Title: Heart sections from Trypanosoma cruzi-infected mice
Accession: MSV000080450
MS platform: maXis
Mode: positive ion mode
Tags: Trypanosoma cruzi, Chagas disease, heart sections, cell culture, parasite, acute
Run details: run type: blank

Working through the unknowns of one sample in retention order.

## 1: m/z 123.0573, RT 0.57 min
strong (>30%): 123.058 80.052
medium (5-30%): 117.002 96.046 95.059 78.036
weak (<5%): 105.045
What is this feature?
Neutral losses: HCN to 96.046, HNCO to 80.052. No confident formula. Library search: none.

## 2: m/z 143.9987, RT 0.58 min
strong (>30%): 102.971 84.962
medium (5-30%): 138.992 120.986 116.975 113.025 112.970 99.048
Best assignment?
Reads as inorganic or metal-containing ion. Confidence 0.80.

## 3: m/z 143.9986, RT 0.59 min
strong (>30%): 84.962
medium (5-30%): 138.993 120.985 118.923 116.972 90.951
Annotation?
Reads as inorganic or metal-containing ion. Confidence 0.80.
